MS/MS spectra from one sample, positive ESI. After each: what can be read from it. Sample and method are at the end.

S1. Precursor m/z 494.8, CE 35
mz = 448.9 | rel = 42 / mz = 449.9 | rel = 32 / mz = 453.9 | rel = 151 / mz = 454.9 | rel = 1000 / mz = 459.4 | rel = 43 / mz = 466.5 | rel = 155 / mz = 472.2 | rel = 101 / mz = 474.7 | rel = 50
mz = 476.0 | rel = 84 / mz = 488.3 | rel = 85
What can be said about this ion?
Reads as inorganic or metal-containing ion. Elutes at 304 s.

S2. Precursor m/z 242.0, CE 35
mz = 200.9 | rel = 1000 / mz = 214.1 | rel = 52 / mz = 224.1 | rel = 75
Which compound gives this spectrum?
Reads as inorganic or metal-containing ion. Elutes at 310 s.

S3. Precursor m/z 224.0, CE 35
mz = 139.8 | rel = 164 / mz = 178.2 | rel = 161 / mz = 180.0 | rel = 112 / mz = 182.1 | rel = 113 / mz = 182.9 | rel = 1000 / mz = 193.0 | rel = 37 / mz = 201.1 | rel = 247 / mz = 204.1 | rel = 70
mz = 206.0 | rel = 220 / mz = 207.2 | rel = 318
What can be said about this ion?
Reads as inorganic or metal-containing ion. This scan alone may not settle the call. Elutes at 323 s.

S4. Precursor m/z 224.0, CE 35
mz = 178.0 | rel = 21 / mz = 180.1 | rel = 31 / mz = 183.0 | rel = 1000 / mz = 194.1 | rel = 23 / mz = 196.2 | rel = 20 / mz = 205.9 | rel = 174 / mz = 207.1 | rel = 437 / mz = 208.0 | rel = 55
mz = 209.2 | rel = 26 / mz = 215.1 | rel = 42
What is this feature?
Reads as inorganic or metal-containing ion. This scan alone may not settle the call. Elutes at 333 s.

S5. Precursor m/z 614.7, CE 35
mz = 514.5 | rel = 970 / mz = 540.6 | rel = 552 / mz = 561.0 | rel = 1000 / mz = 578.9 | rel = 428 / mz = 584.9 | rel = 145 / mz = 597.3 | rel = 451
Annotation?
Reads as inorganic or metal-containing ion. Elutes at 354 s.

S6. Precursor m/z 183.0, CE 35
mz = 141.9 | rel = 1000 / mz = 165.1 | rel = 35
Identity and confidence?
Reads as inorganic or metal-containing ion. Elutes at 358 s.

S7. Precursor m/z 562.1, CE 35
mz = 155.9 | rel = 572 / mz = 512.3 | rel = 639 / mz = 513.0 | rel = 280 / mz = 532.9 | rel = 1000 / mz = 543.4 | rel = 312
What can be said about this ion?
Reads as inorganic or metal-containing ion. Elutes at 363 s.

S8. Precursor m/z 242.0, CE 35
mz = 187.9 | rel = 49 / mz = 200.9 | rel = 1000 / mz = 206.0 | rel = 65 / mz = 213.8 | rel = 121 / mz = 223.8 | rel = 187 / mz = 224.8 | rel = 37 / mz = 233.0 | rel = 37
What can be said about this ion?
Reads as inorganic or metal-containing ion. Elutes at 365 s.

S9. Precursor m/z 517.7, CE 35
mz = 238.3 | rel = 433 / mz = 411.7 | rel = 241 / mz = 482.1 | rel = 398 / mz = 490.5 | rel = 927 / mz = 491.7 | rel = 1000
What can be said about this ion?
Reads as inorganic or metal-containing ion. The spectrum may be mixed. Elutes at 382 s.

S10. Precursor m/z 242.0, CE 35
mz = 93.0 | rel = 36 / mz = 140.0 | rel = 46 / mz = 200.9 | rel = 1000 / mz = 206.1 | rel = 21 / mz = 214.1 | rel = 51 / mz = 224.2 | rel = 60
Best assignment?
Reads as inorganic or metal-containing ion. Elutes at 388 s.

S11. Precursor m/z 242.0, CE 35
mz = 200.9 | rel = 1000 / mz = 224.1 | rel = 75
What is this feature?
Reads as inorganic or metal-containing ion. Elutes at 392 s.

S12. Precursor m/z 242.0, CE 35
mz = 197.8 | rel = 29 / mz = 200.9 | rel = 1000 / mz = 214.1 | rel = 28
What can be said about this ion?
Reads as inorganic or metal-containing ion. Elutes at 413 s.

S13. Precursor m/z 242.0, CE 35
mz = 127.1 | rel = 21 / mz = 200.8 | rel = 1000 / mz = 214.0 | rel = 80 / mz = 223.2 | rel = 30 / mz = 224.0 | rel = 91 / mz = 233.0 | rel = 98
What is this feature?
Reads as inorganic or metal-containing ion. Elutes at 438 s.

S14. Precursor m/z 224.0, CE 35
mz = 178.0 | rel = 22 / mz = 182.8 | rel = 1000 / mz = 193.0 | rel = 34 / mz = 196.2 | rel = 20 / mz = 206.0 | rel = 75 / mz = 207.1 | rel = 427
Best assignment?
Reads as inorganic or metal-containing ion. This scan alone may not settle the call. Elutes at 439 s.

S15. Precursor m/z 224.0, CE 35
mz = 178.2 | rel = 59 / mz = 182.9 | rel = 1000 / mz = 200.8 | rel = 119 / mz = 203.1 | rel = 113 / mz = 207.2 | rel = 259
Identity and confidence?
Reads as inorganic or metal-containing ion. This scan alone may not settle the call. Elutes at 461 s.

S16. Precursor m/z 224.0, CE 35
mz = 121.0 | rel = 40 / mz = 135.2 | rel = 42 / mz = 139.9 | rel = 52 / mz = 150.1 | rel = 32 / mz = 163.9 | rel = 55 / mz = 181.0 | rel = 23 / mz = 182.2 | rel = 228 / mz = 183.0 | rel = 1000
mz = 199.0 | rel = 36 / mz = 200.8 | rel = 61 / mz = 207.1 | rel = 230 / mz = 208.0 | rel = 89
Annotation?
Reads as inorganic or metal-containing ion. This scan alone may not settle the call. Elutes at 465 s.

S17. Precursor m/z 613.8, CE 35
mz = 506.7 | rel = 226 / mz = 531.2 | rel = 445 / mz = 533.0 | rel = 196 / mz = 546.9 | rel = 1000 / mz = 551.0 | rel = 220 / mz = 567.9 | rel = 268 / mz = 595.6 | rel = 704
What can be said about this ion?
Reads as inorganic or metal-containing ion. Elutes at 536 s.

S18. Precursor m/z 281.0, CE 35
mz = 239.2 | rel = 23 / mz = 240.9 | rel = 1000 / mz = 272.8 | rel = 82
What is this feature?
Reads as inorganic or metal-containing ion. Elutes at 564 s.

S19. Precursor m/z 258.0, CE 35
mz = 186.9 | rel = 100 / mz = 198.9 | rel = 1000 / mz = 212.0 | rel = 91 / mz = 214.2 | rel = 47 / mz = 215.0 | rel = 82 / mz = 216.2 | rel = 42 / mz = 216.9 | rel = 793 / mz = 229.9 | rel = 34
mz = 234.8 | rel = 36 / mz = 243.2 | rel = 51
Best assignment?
Reads as inorganic or metal-containing ion. Elutes at 569 s.

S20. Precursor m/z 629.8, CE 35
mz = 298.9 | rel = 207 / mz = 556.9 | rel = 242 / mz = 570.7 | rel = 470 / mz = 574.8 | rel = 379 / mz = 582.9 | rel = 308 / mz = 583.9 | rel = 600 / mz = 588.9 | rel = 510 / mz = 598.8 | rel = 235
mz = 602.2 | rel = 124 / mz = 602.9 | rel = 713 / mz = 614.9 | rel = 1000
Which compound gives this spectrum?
Reads as inorganic or metal-containing ion. Elutes at 570 s.

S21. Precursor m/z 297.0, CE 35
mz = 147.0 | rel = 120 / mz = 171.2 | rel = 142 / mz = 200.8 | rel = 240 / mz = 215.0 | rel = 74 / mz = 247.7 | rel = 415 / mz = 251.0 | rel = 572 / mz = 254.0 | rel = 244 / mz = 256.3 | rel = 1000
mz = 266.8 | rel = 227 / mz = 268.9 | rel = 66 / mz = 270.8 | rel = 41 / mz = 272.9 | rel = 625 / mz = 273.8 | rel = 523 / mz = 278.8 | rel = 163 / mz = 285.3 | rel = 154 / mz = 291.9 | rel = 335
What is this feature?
Reads as inorganic or metal-containing ion. Elutes at 575 s.

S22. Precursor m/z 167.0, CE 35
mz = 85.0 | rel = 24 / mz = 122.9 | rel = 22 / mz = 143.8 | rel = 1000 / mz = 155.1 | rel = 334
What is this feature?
Reads as inorganic or metal-containing ion. Elutes at 576 s.

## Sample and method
Listed for the study as a whole: food metagenome, blank sample
Mass spectrometer: LTQ-FT (Thermo Fisher Scientific)
This injection: food: Lactic acid bacteria beverages; organism: food metagenome
Dataset: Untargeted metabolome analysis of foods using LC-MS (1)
